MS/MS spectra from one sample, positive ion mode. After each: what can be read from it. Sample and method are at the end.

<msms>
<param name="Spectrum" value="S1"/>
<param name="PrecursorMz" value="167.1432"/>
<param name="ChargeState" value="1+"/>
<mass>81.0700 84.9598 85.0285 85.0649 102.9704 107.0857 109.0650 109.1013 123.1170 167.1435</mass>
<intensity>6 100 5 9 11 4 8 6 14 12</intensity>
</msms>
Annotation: Composition C11H19O+; not identified further. Much of the strong signal is not assigned to this ion. Elutes at 273 s.

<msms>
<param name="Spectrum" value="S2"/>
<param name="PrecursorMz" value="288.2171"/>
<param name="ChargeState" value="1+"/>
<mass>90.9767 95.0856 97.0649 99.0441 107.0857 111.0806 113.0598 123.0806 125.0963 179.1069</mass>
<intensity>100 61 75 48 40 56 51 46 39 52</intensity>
<ion>"" "C7H11+" "C6H9O+" "C5H7O2+" "C8H11+" "C7H11O+" "C6H9O2+" "C8H11O+" "C8H13O+" ""</ion>
</msms>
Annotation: Tentative composition C15H30NO4+. (p = 0.79). Elutes at 275 s.

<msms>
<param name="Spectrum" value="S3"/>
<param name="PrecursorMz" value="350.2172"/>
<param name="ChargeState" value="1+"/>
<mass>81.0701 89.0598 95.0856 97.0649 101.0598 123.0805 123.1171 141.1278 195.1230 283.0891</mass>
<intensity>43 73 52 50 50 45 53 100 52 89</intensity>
<ion>"C6H9+" "C4H9O2+" "C7H11+" "C6H9O+" "C5H9O2+" "C8H11O+" "C9H15+" "C9H17O+" "C8H19O5+" ""</ion>
</msms>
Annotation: Tentative composition C16H32NO7+. The call may need more than this one scan. (p = 0.69). Elutes at 277 s.

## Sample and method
Instrument: Q Exactive
Study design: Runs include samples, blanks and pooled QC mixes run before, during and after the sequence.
Run type: blank
Project: Laboratory UC Berkeley Metabolomics
Tags: metabolomics, LC/MS
Accession: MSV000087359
